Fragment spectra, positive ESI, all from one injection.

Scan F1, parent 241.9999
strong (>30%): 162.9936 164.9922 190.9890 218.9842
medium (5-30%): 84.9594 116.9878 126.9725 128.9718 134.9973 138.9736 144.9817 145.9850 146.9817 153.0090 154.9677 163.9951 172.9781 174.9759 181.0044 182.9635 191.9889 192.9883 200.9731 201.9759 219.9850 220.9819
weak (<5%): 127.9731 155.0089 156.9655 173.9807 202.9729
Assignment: Likely inorganic or metal-containing ion. Estimated probability 0.80. Eluted at 13 s.

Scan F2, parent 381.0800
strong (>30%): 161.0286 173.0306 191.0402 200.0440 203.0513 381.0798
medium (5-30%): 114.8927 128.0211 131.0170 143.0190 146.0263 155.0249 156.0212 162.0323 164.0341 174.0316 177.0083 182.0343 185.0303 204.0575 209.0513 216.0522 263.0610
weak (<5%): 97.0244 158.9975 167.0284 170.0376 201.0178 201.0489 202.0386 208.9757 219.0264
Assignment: The ion is C15H18NaO10+. This scan alone may not settle the call. Eluted at 14 s.

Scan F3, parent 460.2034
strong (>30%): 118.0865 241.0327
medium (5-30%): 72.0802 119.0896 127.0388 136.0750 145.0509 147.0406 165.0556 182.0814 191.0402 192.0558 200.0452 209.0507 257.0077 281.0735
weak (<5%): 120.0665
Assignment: Fragments with one fitting formula: 145.0509 C7H5N4+, 127.0388 C6H7O3+, 118.0865 C5H12NO2+, 72.0802 C4H10N+. No confident formula. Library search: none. Eluted at 19 s.

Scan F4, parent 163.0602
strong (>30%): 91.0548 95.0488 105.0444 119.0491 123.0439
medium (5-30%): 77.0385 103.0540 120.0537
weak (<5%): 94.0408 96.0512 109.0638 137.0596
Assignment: Ion formula probably C6H11O5+. This scan alone may not settle the call. Some main peaks are unassigned, so the spectrum may be mixed. Eluted at 20 s.

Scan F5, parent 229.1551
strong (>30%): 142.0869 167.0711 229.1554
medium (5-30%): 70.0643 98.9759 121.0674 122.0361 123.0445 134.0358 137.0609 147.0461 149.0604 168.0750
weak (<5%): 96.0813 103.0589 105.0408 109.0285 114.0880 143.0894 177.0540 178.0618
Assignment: The ion is C11H21N2O3+. This scan alone may not settle the call. Some main peaks are unassigned, so the spectrum may be mixed. Eluted at 26 s.

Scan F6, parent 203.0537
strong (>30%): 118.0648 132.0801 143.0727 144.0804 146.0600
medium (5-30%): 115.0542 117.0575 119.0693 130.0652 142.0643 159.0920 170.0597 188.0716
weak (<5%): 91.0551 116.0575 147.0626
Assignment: Fragments with one fitting formula: 132.0801 C9H10N+, 115.0542 C9H7+. No confident formula. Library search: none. Eluted at 54 s.

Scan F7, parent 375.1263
strong (>30%): 375.1248 [C14H24NaO10+ precursor]
medium (5-30%): 199.0957 [C10H15O4+] 373.1790
weak (<5%): 149.0581 [C7H10NaO2+]
Assignment: Likely formula C14H24O10 ([M+Na]+, ion C14H24NaO10+). This scan alone may not settle the call. Estimated probability 0.76. Eluted at 179 s.

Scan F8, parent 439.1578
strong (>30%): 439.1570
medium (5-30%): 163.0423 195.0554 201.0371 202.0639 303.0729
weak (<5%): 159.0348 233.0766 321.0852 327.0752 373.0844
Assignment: Ion formula probably C19H28NaO10+. This scan alone may not settle the call. Eluted at 179 s.

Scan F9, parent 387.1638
strong (>30%): 225.1090 [C10H18NaO4+]
medium (5-30%): 207.0679 225.0755 226.1144 387.1618 [C16H28NaO9+ precursor]
Assignment: Ion formula probably C16H28NaO9+. This ion alone may not settle the call. Estimated probability 0.57. Eluted at 186 s.

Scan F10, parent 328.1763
strong (>30%): 135.1169 [C10H15+] 254.1005 310.1663 [C16H24NO5+ loss of H2O]
medium (5-30%): 107.0842 136.1192 149.0616 188.0572 311.1692 328.1748 [C16H26NO6+ precursor]
weak (<5%): 194.0835 255.1035
Assignment: Ion formula probably C16H26NO6+. This ion alone may not settle the call. Estimated probability 0.72. Eluted at 189 s.

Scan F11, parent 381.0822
strong (>30%): 163.0392 [C9H7O3+]
medium (5-30%): 135.0442 [C8H7O2+] 145.0282 [C9H5O2+] 164.0421
Assignment: Ion formula probably C17H17O10+. Estimated probability 0.51. Eluted at 196 s.
Possible structures (probability): CC(=O)Oc1ccc(C=CC(=O)OC(CC(=O)O)C(=O)O)cc1OC(C)=O as [M+H]+ 0.08 | O=C(C=Cc1ccc(O)c(O)c1)OC1C(O)C2OC(C(=O)O)(OC2CO)C1O as [M+H-H2O]+ 0.05 | something else 0.87

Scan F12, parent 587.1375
strong (>30%): 467.0968 569.1290 [C26H26NaO13+ loss of H2O] 587.1365 [C26H28NaO14+ precursor]
medium (5-30%): 379.0780 [C19H16NaO7+] 391.0800 [C20H16NaO7+] 407.0685 409.0909 427.1091 [C15H23O14+] 437.0828 [C21H18NaO9+] 441.0544 449.0853 459.0641 468.1010 479.0932 [C23H20NaO10+] 483.0596 497.1069 501.0840 509.1093 [C26H21O11+ loss of H7NaO3] 527.1135 [C24H24NaO12+ loss of C2H4O2] 533.1055 551.1149 570.1309 571.1345
weak (<5%): 325.0699 [C18H13O6+] 337.0770 [C12H17O11+] 377.0487 411.0419 411.0754 431.0702 460.0588 480.0984 491.0962 528.1190 529.1252 552.1205 558.0143
Assignment: Likely formula C26H28O14 ([M+Na]+, ion C26H28NaO14+). Likely class: Flavonoids. Estimated probability 0.97. Eluted at 212 s.
Possible structures for C26H28O14 [M+Na]+ (probability): Schaftoside, O=c1cc(-c2ccc(O)cc2)oc2c(C3OCC(O)C(O)C3O)c(O)c(C3OC(CO)C(O)C(O)C3O)c(O)c12 0.22 | Isoschaftoside, O=c1cc(-c2ccc(O)cc2)oc2c(C3OC(CO)C(O)C(O)C3O)c(O)c(C3OCC(O)C(O)C3O)c(O)c12 0.14 | Apigenin 6-C-glucoside 8-C-arabinoside, O=c1cc(-c2ccc(O)cc2)oc2c(C3OC(CO)C(O)C3O)c(O)c(C3OC(CO)C(O)C(O)C3O)c(O)c12 0.07 | COc1ccc(-c2cc(=O)c3c(O)c(C4OCC(O)C(O)C4O)c(O)c(C4OCC(O)C(O)C4O)c3o2)cc1O 0.06 | something else 0.51

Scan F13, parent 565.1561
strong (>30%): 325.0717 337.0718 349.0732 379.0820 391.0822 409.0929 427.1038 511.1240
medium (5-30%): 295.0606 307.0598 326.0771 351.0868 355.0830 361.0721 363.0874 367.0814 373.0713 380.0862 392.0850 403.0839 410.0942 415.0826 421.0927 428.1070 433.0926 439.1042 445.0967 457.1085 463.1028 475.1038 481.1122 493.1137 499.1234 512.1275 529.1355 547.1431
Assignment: The ion is C26H29O14+. Eluted at 213 s.

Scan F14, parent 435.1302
strong (>30%): 147.0436 [C9H7O2+] 273.0763 [C15H13O5+]
medium (5-30%): 111.0075 [C5H3O3+] 123.0441 [C7H7O2+] 148.0479 163.0762 [C10H11O2+] 189.0551 [C11H9O3+] 255.0657 [C15H11O4+] 274.0796
Assignment: Likely formula C21H22O10 ([M+H]+, ion C21H23O10+). Estimated probability 0.86. Eluted at 220 s.

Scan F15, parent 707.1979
strong (>30%): 419.1135 [C24H19O7+] 420.1155
medium (5-30%): 147.0440 [C9H7O2+] 189.0540 [C11H9O3+] 247.0572 257.0429 273.0752 [C15H13O5+] 274.0831 409.0912 [C22H17O8+] 421.1175
weak (<5%): 272.0683 391.0851 [C15H19O12+] 410.0960 545.1465 [C30H25O10+]
Assignment: Ion formula probably C36H35O15+. Estimated probability 0.59. Eluted at 223 s.

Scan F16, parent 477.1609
strong (>30%): 149.0598 [C9H9O2+] 183.0650 [C9H11O4+] 209.0809 [C11H13O4+]
medium (5-30%): 121.0657 [C8H9O+] 137.0604 [C8H9O2+] 153.0920 165.0551 [C9H9O3+] 177.0558 181.0868 [C10H13O3+] 184.0674
weak (<5%): 141.0520 210.0887
Assignment: Likely formula C20H28O13 ([M+H]+, ion C20H29O13+). Estimated probability 0.72. Eluted at 225 s.
Possible structures for C20H28O13 [M+H]+ (probability): COc1cc(OC2OC(CO)C(O)C(O)C2OC2OCC(O)(CO)C2O)cc(O)c1C(C)=O 0.15 | COc1cc(OC2OC(COC3OC(CO)C(O)C3O)C(O)C(O)C2O)cc(O)c1C(C)=O 0.03 | something else 0.82

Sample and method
Source given for the study: food metagenome
Mass spectrometer: maXis
Preparation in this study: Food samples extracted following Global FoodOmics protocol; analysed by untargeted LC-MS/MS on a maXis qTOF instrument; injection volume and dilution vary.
Material: lemon grass
Method: dilution 1x
Title: GFOP - subsets - Qemistree
